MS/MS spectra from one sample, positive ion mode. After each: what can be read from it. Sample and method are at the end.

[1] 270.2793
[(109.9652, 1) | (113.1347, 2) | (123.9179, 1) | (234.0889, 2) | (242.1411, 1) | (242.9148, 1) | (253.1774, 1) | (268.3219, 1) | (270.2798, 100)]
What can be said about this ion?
Tentative composition C17H36NO+. This scan alone may not settle the call. It comes off at 7.6 min.

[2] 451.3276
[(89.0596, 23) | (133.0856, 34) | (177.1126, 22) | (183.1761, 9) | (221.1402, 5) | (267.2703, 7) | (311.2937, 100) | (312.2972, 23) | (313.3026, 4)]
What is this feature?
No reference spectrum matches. Ranked ion formulas (unconfirmed): C23H47O8+ (score 0.30, explains 54%). Low-mass fragments fit 89.0596 C4H9O2+. Often a marker: 89.0596 (polyethylene glycol unit); isomers are possible. It comes off at 7.9 min.

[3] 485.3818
[(89.0591, 6) | (109.1027, 4) | (111.1159, 4) C8H15+ | (115.1111, 4) C7H15O+ | (133.0896, 4) | (267.2671, 3) C18H35O+ | (278.7645, 3) | (311.2514, 3) | (311.2931, 32) C20H39O2+ | (312.2994, 5) | (367.7573, 3) | (482.3705, 3) | (482.8347, 3) | (485.3836, 100) C28H53O6+ precursor]
What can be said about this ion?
Tentative composition C28H53O6+. This scan alone may not settle the call. It comes off at 7.9 min.

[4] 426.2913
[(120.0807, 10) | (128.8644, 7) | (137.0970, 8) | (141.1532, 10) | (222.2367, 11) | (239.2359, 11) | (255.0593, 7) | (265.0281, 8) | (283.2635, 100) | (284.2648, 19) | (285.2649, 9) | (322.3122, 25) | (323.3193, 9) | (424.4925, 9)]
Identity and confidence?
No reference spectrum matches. No confident formula. Low-mass fragments fit 120.0807 C8H10N+. It comes off at 7.3 min.

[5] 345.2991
[(85.1000, 12) C6H13+ | (98.1031, 4) | (188.0427, 4) | (199.1149, 4) | (203.7821, 8) | (283.2621, 100) C18H35O2+ (C2H6O2 lost) | (284.2680, 24)]
Best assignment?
[M+H]+ of C20H40O4; a weak lead is 2-(2-hydroxyethoxy)ethyl hexadecanoate, CCCCCCCCCCCCCCCC(=O)OCCOCCO or something close to it. Likely class: Fatty Acyls. This scan alone may not settle the call. It comes off at 7.6 min.
Candidates for C20H40O4 [M+H]+, with the chance of each: 2-(2-hydroxyethoxy)ethyl hexadecanoate, CCCCCCCCCCCCCCCC(=O)OCCOCCO, p=0.62; other, p=0.38

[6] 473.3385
[(87.0433, 6) C4H7O2+ | (89.0598, 31) | (97.1011, 6) C7H13+ | (133.0861, 23) | (134.0906, 4) | (168.1054, 5) | (177.1123, 13) | (221.1397, 5) | (267.2699, 5) | (311.2958, 100) C20H39O2+ | (312.2981, 26) | (313.2991, 4) | (441.2753, 6) | (471.3194, 5)]
Which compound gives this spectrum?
[M+Na]+ of C31H46O2; a weak lead is Phylloquinone, CC(=CCC1=C(C)C(=O)c2ccccc2C1=O)CCCC(C)CCCC(C)CCCC(C)C or something close to it. This scan alone may not settle the call. It comes off at 7.9 min.
Candidates for C31H46O2 [M+Na]+, with the chance of each: Phylloquinone, CC(=CCC1=C(C)C(=O)c2ccccc2C1=O)CCCC(C)CCCC(C)CCCC(C)C, p=0.52; other, p=0.48

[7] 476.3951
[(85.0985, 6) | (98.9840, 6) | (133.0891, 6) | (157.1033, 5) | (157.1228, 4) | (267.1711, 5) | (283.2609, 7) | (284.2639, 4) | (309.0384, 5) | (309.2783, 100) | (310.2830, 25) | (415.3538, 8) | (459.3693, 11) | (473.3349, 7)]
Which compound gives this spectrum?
The ion is C26H54NO6+. Much of the strong signal is not assigned to this ion. It comes off at 7.7 min.

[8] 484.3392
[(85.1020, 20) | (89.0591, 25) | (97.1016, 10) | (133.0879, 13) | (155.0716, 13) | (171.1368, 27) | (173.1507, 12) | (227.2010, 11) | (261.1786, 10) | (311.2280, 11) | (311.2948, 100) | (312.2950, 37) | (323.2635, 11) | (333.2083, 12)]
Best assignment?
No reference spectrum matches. No confident formula. Low-mass fragments fit 97.1016 C7H13+, 89.0591 C4H9O2+. Often a marker: 89.0591 (polyethylene glycol unit); isomers are possible. It comes off at 7.8 min.

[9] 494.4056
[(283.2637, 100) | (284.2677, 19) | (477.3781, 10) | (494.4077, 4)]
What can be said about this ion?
The ion is C26H56NO7+. Much of the strong signal is not assigned to this ion. It comes off at 7.5 min.

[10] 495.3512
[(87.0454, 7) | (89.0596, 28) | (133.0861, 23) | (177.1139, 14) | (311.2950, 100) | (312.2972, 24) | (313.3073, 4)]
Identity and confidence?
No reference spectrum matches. No confident formula. Low-mass fragments fit 89.0596 C4H9O2+. Often a marker: 89.0596 (polyethylene glycol unit); isomers are possible. It comes off at 7.9 min.

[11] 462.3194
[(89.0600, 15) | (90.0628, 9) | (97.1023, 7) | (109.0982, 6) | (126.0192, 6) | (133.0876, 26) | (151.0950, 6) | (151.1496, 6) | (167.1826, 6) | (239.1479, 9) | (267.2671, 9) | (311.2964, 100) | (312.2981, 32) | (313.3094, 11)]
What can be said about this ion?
Tentative composition C27H44NO5+. This scan alone may not settle the call. It comes off at 7.9 min.

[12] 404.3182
[(85.0975, 5) | (97.0636, 7) C6H9O+ | (109.0952, 5) | (120.0790, 13) | (133.0815, 5) | (143.0956, 5) | (163.1537, 8) | (166.0851, 19) C9H12NO2+ | (177.1086, 5) | (239.2405, 7) | (255.2296, 28) | (283.2640, 100) C18H35O2+ | (284.2653, 22) | (385.3351, 5)]
Annotation?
[M+H]+ of C25H41NO3; a weak lead is Phe-C16:0, CCCCCCCCCCCCCCCC(=O)NC(Cc1ccccc1)C(=O)O or something close to it. It comes off at 7.5 min.
Candidates for C25H41NO3 [M+H]+, with the chance of each: Phe-C16:0, CCCCCCCCCCCCCCCC(=O)NC(Cc1ccccc1)C(=O)O, p=0.61; other, p=0.39

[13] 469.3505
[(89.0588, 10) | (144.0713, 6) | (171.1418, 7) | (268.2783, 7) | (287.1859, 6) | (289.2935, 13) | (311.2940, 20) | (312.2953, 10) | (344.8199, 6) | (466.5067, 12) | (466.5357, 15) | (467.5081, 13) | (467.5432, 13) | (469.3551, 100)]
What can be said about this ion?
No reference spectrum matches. No confident formula. Low-mass fragments fit 89.0588 C4H9O2+. Often a marker: 89.0588 (polyethylene glycol unit); isomers are possible. It comes off at 7.8 min.

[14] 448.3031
[(81.0689, 5) C6H9+ | (83.0879, 6) | (89.0608, 14) | (98.9834, 5) | (109.1006, 7) C8H13+ | (165.1629, 7) C12H21+ | (171.1365, 8) | (177.1162, 6) | (183.1768, 16) | (221.1354, 5) | (239.2371, 14) C16H31O+ | (255.2279, 5) | (283.2638, 100) C18H35O2+ | (284.2686, 22)]
Annotation?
Tentative composition C26H42NO5+. This scan alone may not settle the call. It comes off at 7.3 min.

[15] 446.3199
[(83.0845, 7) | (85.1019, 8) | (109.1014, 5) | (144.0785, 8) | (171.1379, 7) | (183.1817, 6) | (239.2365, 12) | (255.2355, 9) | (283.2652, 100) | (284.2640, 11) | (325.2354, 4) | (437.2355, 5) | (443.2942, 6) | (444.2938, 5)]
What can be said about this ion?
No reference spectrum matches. No confident formula. Low-mass fragments fit 171.1379 C10H19O2+, 109.1014 C8H13+, 85.1019 C6H13+, 83.0845 C6H11+. It comes off at 7.3 min.

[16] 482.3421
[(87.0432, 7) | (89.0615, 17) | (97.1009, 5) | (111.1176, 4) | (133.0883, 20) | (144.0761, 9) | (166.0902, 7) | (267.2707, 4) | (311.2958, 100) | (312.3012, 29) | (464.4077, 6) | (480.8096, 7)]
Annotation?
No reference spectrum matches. No confident formula. Low-mass fragments fit 144.0761 C5H10N3O2+, 97.1009 C7H13+, 87.0432 C4H7O2+. It comes off at 7.8 min.

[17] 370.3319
[(83.0883, 8) | (86.0969, 100) C5H12N+ | (87.1017, 10) | (102.0655, 7) | (123.1146, 14) | (127.1096, 8) | (132.1023, 98) C6H14NO2+ | (137.1335, 9) | (177.0089, 7) | (221.2438, 9) | (239.2392, 15) | (282.2247, 8) | (352.3170, 12) | (370.3365, 20)]
What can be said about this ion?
The ion is C22H44NO3+. This scan alone may not settle the call. It comes off at 7.5 min.

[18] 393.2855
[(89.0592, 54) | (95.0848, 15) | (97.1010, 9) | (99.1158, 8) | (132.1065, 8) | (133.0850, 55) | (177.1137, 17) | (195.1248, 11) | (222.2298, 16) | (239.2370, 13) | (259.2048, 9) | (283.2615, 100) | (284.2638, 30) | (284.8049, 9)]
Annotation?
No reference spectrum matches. Ranked ion formulas (unconfirmed): C20H41O7+ (score 0.50, explains 51%). Top candidate: [M+H]+ of C20H40O7. Assuming C20H41O7+: peaks explained: 283.2615 C18H35O2+, 259.2048 C18H27O+, 239.2370 C16H31O+, 99.1158 C7H15+, 97.1010 C7H13+, 95.0848 C7H11+, 89.0592 C4H9O2+. It comes off at 7.4 min.

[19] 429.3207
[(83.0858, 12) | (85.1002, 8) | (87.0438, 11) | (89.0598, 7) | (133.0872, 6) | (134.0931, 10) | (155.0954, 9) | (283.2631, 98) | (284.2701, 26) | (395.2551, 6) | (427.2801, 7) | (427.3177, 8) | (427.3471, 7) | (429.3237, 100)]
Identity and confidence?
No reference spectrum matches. Ranked ion formulas (unconfirmed): C24H45O6+ (score 0.47, explains 52%). Losses from the precursor: C6H10O4 to 283.2631. Low-mass fragments fit 89.0598 C4H9O2+, 87.0438 C4H7O2+, 85.1002 C6H13+, 83.0858 C6H11+. It comes off at 7.5 min.

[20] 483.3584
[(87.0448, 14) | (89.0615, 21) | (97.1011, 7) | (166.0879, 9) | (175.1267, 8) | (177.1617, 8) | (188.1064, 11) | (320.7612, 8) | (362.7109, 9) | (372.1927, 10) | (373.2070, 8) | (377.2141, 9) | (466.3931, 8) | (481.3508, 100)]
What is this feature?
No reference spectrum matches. No confident formula. Low-mass fragments fit 97.1011 C7H13+, 87.0448 C4H7O2+. It comes off at 7.6 min.

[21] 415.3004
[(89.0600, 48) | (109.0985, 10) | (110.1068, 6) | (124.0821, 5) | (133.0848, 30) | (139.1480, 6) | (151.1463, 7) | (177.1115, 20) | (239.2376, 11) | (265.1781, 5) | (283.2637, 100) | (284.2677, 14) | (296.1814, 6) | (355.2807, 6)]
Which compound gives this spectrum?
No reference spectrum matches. No confident formula. Low-mass fragments fit 139.1480 C10H19+, 89.0600 C4H9O2+. Often a marker: 89.0600 (polyethylene glycol unit); isomers are possible. It comes off at 7.3 min.

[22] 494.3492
[(80.0507, 14) | (85.0997, 12) | (89.0600, 67) | (133.0873, 33) | (177.1127, 30) | (178.1152, 12) | (221.1377, 9) | (222.1514, 8) | (255.2323, 66) C16H31O2+ | (256.2369, 14) | (283.2647, 9) | (309.2787, 100) C20H37O2+ | (310.2798, 22) | (353.2170, 12) C19H31NO5+•]
Annotation?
Tentative composition C28H48NO6+. This scan alone may not settle the call. It comes off at 7.4 min.

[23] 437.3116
[(89.0598, 26) C4H9O2+ | (98.9837, 22) | (99.1164, 4) C7H15+ | (116.9919, 4) | (133.0870, 31) | (134.0911, 5) | (177.1125, 11) C8H17O4+ | (239.2330, 7) | (283.2632, 100) C18H35O2+ | (284.2675, 16)]
Best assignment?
Tentative composition C22H45O8+. This scan alone may not settle the call. It comes off at 7.3 min.

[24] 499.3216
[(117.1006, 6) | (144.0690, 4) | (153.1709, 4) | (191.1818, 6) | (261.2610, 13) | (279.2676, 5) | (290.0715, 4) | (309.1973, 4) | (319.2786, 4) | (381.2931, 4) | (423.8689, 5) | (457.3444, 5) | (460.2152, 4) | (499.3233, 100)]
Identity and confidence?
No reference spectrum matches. No confident formula. It comes off at 7.4 min.

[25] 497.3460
[(89.0597, 21) | (117.0934, 5) | (133.0844, 24) | (151.1458, 4) | (177.1135, 16) | (311.2949, 100) C20H39O2+ | (312.3009, 18) | (494.5652, 5) | (497.3461, 52) C26H50NaO7+ precursor]
Best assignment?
Tentative composition C26H50NaO7+. It comes off at 7.8 min.

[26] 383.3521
[(81.0688, 22) C6H9+ | (83.0851, 6) C6H11+ | (89.0619, 13) | (109.1009, 100) C8H13+ | (110.0922, 6) | (123.1173, 10) C9H15+ | (127.1116, 25) C8H15O+ | (133.0851, 6) | (156.1453, 7) | (239.2350, 14) C16H31O+ | (337.3022, 8) | (338.3420, 35) | (340.3842, 11) | (365.3419, 7) C24H45O2+ (H2O lost)]
What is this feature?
C24H47O3+; most likely C24H46O3 as [M+H]+. No structure assigned. It comes off at 7.7 min.

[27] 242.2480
[(85.0773, 9) | (85.1009, 41) C6H13+ | (97.1027, 17) | (97.8930, 11) | (99.1175, 13) C7H15+ | (213.8743, 6) | (226.2123, 8) | (242.2497, 100) C15H32NO+ precursor]
What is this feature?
Tentative composition C15H32NO+. It comes off at 7.6 min.

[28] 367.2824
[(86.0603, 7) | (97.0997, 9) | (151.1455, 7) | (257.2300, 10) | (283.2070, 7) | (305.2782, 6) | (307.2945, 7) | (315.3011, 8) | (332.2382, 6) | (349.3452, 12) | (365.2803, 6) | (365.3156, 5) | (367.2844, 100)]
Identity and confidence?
Tentative composition C22H39O4+. This scan alone may not settle the call. It comes off at 7.6 min.

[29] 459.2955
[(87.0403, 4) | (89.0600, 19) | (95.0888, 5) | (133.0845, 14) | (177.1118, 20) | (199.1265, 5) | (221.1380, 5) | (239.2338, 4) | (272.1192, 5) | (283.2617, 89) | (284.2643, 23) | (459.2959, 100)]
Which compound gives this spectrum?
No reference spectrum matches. No confident formula. Losses from the precursor: C6H8O6 to 283.2617. Low-mass fragments fit 89.0600 C4H9O2+. Often a marker: 89.0600 (polyethylene glycol unit); isomers are possible. It comes off at 7.3 min.

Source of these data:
Organism or sample type: Homo sapiens
MS platform: maXis impact HD
Study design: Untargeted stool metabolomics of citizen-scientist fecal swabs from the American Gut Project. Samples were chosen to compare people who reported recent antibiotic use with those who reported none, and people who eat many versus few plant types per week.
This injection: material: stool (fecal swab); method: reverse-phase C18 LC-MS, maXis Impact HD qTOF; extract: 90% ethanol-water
Study: American Gut Phase 1 - Metabolomics
